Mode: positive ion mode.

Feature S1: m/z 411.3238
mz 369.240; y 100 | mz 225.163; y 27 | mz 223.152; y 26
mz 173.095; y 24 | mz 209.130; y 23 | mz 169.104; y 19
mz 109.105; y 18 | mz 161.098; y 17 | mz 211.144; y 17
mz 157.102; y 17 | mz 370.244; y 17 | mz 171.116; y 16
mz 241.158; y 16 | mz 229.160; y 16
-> Tentative composition C28H43O2+. Some main peaks are unassigned, so the spectrum may be mixed. RT = 460 s

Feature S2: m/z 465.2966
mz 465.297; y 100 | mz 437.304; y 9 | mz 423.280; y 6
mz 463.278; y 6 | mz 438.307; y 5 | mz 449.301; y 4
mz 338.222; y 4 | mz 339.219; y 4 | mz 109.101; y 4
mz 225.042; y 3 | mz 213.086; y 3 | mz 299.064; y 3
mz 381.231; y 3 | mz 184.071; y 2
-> The ion is C28H42NaO4+. This ion alone may not settle the call. RT = 461 s

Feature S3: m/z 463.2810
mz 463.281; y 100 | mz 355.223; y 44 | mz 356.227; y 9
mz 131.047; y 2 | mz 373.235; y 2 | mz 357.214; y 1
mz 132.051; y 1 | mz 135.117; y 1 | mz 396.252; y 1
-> Tentative composition C28H40NaO4+. This scan alone may not settle the call. RT = 464 s

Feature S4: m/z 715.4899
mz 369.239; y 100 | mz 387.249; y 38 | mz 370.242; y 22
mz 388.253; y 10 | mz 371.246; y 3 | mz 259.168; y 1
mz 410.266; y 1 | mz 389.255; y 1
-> Tentative composition C44H68NaO6+. Confidence 0.68. RT = 467 s.
Peaks:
369.239: C22H34NaO3+
387.249: C22H36NaO4+

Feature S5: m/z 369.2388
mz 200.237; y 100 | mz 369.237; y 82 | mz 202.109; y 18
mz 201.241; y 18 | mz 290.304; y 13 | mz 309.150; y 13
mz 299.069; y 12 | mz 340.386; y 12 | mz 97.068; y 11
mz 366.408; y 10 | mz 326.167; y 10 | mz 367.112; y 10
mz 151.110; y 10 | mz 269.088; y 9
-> The ion is C22H34NaO3+. This ion alone may not settle the call. RT = 467 s

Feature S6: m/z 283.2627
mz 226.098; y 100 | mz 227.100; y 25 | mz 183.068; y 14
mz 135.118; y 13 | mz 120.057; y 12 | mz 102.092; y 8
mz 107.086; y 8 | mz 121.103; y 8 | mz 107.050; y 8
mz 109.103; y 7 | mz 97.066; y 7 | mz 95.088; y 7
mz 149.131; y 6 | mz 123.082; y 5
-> Tentative composition C18H35O2+. Some main peaks are unassigned, so the spectrum may be mixed. RT = 468 s

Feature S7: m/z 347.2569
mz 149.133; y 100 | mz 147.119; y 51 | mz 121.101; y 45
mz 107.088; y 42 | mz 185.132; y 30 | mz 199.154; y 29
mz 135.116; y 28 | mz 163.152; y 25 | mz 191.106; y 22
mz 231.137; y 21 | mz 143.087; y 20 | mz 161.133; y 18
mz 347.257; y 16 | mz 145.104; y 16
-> The ion is C22H35O3+. This scan alone may not settle the call. RT = 469 s

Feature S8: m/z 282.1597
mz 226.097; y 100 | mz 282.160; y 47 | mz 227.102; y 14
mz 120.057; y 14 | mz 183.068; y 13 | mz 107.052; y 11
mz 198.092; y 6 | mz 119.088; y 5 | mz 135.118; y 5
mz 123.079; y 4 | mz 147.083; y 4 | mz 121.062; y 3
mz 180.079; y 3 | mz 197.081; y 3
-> [M+H]+ of C17H19N3O; best candidate, uncertain: 2-(benzotriazol-2-yl)-6-tert-butyl-4-methylphenol, Cc1cc(-n2nc3ccccc3n2)c(O)c(C(C)(C)C)c1. Confidence 0.54. RT = 470 s.
Chance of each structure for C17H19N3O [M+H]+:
2-(benzotriazol-2-yl)-6-tert-butyl-4-methylphenol, Cc1cc(-n2nc3ccccc3n2)c(O)c(C(C)(C)C)c1 54%
2-(benzotriazol-2-yl)-6-tert-butyl-3-methylphenol, Cc1ccc(C(C)(C)C)c(O)c1-n1nc2ccccc2n1 5%
2-(benzotriazol-2-yl)-4-tert-butyl-6-methylphenol, Cc1cc(C(C)(C)C)cc(-n2nc3ccccc3n2)c1O 3%
2-(benzotriazol-2-yl)-5-tert-butyl-4-methylphenol, Cc1cc(-n2nc3ccccc3n2)c(O)cc1C(C)(C)C 3%
not listed 35%
Peaks:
120.057: C6H6N3+ loss of C11H14O
183.068: C12H9NO+•
198.092: C13H12NO+ loss of C4H8N2
226.097: C13H12N3O+ loss of C4H8
282.160: precursor

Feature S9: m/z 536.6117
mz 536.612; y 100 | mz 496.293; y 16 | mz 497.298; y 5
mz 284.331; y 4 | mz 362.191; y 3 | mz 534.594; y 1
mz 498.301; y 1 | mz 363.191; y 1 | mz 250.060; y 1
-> Tentative composition C37H78N+. RT = 470 s

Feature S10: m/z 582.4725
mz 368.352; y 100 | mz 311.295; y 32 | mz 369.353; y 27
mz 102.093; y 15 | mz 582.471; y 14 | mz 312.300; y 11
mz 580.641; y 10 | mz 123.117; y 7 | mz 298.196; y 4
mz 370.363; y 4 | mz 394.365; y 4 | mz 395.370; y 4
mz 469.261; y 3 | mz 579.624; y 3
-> Tentative composition C34H64NO6+. This scan alone may not settle the call. Confidence 0.81. RT = 471 s.
Peaks:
123.117: C9H15+
311.295: C20H39O2+
368.352: C23H46NO2+
582.471: precursor

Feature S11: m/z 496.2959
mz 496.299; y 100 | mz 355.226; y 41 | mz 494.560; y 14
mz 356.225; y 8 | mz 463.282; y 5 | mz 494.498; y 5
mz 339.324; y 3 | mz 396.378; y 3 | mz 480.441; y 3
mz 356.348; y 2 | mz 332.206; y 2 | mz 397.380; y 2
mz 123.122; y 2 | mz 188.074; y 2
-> Tentative composition C28H44NNaO3P+. This ion alone may not settle the call. RT = 471 s

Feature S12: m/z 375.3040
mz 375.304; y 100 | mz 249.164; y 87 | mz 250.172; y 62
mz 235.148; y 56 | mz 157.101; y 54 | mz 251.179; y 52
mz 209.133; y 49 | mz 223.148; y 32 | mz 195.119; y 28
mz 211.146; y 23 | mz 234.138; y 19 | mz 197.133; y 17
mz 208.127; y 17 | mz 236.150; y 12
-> Tentative composition C28H39+. Possibly formed in the source. Confidence 0.87. RT = 476 s.
Peaks:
157.101: C12H13+
197.133: C15H17+ loss of C13H22
209.133: C16H17+ loss of C12H22
223.148: C17H19+ loss of C11H20
235.148: C18H19+ loss of C10H20
249.164: C19H21+ loss of C9H18
250.172: C19H22+•
251.179: C19H23+ loss of C9H16
375.304: precursor

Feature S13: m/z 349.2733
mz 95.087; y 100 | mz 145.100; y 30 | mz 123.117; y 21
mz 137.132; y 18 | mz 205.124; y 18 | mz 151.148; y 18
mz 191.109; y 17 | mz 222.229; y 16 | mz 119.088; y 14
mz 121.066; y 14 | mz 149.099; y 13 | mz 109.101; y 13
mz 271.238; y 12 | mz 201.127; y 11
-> Tentative composition C22H37O3+. Confidence 0.69. RT = 476 s.
Chance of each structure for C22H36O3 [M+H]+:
COC12CCC3(C)C(CCC3C(C)CCC(C)C(C)C)C1=CC(=O)O2 (in silico) 12%
not listed 88%
Peaks:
95.087: C7H11+
109.101: C8H13+
121.066: C8H9O+
123.117: C9H15+
151.148: C11H19+ loss of C11H18O3
191.109: C12H15O2+ loss of C10H22O
205.124: C13H17O2+ loss of C9H20O

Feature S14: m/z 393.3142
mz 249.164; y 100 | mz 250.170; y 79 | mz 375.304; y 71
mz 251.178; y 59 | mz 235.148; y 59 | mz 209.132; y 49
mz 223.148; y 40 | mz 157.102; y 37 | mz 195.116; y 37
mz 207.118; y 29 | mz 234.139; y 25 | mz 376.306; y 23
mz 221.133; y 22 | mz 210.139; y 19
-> Tentative composition C28H41O+. Confidence 0.86. RT = 477 s.
Peaks:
157.102: C12H13+
207.118: C16H15+ loss of C12H26O
209.132: C16H17+ loss of C12H24O
221.133: C17H17+ loss of C11H24O
223.148: C17H19+ loss of C11H22O
235.148: C18H19+ loss of C10H22O
249.164: C19H21+ loss of C9H20O
375.304: C28H39+ loss of H2O

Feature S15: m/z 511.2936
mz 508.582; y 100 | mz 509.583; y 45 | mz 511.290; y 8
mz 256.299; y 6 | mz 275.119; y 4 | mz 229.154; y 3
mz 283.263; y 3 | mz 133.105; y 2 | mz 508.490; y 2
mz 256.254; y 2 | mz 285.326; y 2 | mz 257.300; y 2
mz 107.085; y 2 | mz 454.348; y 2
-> Tentative composition C29H45NaO4P+. This ion alone may not settle the call. Some main peaks are unassigned, so the spectrum may be mixed. RT = 479 s

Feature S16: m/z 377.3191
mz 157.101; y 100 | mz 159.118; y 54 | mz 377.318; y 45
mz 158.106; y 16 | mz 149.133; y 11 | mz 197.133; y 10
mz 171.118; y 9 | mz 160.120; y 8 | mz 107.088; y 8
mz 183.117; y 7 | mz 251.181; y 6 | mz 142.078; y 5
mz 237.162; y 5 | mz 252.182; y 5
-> Tentative composition C28H41+. Confidence 0.75. RT = 484 s.
Peaks:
149.133: C11H17+
157.101: C12H13+
159.118: C12H15+
171.118: C13H15+
183.117: C14H15+ loss of C14H26
197.133: C15H17+ loss of C13H24
251.181: C19H23+ loss of C9H18
377.318: precursor

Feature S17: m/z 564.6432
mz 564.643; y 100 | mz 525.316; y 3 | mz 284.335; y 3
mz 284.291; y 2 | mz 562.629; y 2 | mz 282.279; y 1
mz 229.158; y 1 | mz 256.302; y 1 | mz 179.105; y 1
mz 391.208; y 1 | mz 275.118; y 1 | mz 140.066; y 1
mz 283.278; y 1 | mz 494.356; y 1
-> Tentative composition C39H82N+. RT = 486 s

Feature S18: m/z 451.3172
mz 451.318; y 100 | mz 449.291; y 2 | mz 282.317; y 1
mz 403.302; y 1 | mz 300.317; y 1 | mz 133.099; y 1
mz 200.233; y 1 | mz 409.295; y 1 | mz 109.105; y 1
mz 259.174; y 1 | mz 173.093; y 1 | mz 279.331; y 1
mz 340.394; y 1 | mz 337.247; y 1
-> The ion is C28H44NaO3+. This ion alone may not settle the call. RT = 488 s

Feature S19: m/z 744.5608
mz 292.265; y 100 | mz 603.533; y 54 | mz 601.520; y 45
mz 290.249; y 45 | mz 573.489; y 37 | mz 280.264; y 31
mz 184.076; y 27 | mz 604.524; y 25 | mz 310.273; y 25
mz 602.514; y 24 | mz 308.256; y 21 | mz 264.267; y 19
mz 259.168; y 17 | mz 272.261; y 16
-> Tentative composition C41H78NO10+. Confidence 0.81. RT = 489 s.
Peaks:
184.076: C12H10NO+
280.264: C18H34NO+
290.249: C19H32NO+
292.265: C19H34NO+
601.520: C39H69O4+ loss of C2H9NO6
602.514: C38H68NO4+ loss of C3H10O6
603.533: C39H71O4+ loss of C2H7NO6

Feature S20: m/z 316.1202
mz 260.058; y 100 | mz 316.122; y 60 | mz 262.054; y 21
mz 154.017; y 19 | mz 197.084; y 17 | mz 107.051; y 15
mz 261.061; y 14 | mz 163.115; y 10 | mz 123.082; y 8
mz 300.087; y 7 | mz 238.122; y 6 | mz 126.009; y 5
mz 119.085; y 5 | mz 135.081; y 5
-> [M+H]+ of C17H18ClN3O, probably Bumetrizole, Cc1cc(-n2nc3ccc(Cl)cc3n2)c(O)c(C(C)(C)C)c1. Confidence 0.88. RT = 493 s.
Chance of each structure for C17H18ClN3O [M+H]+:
Bumetrizole, Cc1cc(-n2nc3ccc(Cl)cc3n2)c(O)c(C(C)(C)C)c1 88%
not listed 12%
Peaks:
119.085: C9H11+ loss of C8H8ClN3O
123.082: C8H11O+ loss of C9H8ClN3
135.081: C9H11O+ loss of C8H8ClN3
154.017: C6H5ClN3+ loss of C11H14O
197.084: C10H14ClN2+ loss of C7H5NO
238.122: C16H16NO+ loss of CH3ClN2
260.058: C13H11ClN3O+ loss of C4H8
316.122: precursor

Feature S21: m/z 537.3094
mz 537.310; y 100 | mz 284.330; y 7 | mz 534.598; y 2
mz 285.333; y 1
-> Tentative composition C31H47NaO4P+. This ion alone may not settle the call. RT = 494 s

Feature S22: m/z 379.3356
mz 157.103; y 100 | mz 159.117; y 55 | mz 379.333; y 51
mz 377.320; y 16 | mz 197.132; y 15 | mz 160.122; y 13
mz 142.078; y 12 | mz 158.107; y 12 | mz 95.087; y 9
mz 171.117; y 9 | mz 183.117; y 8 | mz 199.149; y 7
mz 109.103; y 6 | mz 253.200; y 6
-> Tentative formulas, best first: C28H43+ 0.78. Assuming C28H43+: fragment formulas: 199.149 C15H19+, 197.132 C15H17+, 183.117 C14H15+, 171.117 C13H15+, 159.117 C12H15+, 157.103 C12H13+. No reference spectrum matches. RT = 495 s

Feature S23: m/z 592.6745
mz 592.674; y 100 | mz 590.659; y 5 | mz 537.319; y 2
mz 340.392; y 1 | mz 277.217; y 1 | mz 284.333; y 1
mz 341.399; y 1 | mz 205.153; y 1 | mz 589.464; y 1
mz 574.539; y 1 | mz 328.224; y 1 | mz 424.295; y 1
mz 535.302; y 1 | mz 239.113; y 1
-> Tentative composition C41H86N+. RT = 499 s

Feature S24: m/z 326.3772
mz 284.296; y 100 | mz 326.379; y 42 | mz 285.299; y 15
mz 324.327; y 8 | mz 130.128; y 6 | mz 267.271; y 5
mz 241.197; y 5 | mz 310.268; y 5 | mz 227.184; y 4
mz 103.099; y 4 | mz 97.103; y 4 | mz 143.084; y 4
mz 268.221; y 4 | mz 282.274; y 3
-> Tentative composition C22H48N+. This scan alone may not settle the call. RT = 500 s

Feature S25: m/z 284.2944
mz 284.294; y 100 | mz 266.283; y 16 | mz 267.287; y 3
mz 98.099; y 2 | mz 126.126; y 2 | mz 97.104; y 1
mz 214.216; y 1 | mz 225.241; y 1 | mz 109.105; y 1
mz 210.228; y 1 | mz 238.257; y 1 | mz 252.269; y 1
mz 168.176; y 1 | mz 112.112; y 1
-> The ion is C18H38NO+. This scan alone may not settle the call. RT = 506 s

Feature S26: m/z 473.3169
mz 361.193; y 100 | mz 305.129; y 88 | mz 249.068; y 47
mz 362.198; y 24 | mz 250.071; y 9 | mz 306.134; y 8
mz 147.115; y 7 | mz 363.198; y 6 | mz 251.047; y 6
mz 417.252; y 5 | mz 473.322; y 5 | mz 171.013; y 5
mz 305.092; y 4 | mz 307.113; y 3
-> Likely formula C29H45O3P ([M+H]+, ion C29H46O3P+). Class: Benzene and substituted derivatives. This scan alone may not settle the call. Confidence 0.85. RT = 507 s.
Chance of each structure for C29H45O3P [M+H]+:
bis(2,4-ditert-butylphenyl) methyl phosphite, COP(Oc1ccc(C(C)(C)C)cc1C(C)(C)C)Oc1ccc(C(C)(C)C)cc1C(C)(C)C 24%
CC(C)(C)c1ccc(OP(C)(=O)Oc2ccc(C(C)(C)C)cc2C(C)(C)C)c(C(C)(C)C)c1 7%
Cc1cc(C(C)(C)C)c(OP(O)Oc2ccc(C(C)(C)C)cc2C(C)(C)C)c(C(C)(C)C)c1 3%
not listed 66%
Peaks:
249.068: C13H14O3P+
305.129: C17H22O3P+ loss of C12H24
361.193: C21H30O3P+ loss of C8H16
473.322: precursor

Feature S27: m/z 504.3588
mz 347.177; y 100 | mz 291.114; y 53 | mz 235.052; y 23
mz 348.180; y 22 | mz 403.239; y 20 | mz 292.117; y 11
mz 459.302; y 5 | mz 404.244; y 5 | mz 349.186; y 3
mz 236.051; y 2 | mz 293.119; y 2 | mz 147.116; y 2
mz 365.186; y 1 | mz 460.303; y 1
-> [M+NH4]+ of C30H47O3P; best candidate, uncertain: bis(2,4-ditert-butylphenyl) ethyl phosphite, CCOP(Oc1ccc(C(C)(C)C)cc1C(C)(C)C)Oc1ccc(C(C)(C)C)cc1C(C)(C)C. This scan alone may not settle the call. Confidence 0.58. RT = 509 s.
Chance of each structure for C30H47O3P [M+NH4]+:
bis(2,4-ditert-butylphenyl) ethyl phosphite, CCOP(Oc1ccc(C(C)(C)C)cc1C(C)(C)C)Oc1ccc(C(C)(C)C)cc1C(C)(C)C 58%
not listed 42%
Peaks:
235.052: C12H12O3P+
291.114: C16H20O3P+
347.177: C20H28O3P+ loss of C10H23N
403.239: C24H36O3P+ loss of C6H15N
459.302: C28H44O3P+ loss of C2H7N

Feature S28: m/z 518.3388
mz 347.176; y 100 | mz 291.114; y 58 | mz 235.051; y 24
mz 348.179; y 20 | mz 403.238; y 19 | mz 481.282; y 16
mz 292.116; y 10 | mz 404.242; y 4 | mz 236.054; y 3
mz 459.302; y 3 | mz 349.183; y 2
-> Likely formula C30H45O4P ([M+NH4]+, ion C30H49NO4P+). RT = 510 s

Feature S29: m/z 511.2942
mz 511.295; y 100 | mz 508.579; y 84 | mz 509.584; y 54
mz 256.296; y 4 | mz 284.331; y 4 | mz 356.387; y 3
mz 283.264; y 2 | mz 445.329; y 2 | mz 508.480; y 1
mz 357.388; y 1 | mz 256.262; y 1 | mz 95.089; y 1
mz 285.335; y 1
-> The ion is C29H45NaO4P+. This ion alone may not settle the call. Some main peaks are unassigned, so the spectrum may be mixed. RT = 512 s

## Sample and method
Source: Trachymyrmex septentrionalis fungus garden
Mass spectrometer: maXis
Study design: Fungus garden of the leafcutter-like ant Trachymyrmex septentrionalis was deconstructed into fungus garden samples, corn flour substrate, ant trash and ants. Extracts were profiled by LC-MS/MS to map the chemistry of each component.
Material: fungus garden
Method: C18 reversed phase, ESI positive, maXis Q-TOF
Extract: dichloromethane:methanol 2:1
Study: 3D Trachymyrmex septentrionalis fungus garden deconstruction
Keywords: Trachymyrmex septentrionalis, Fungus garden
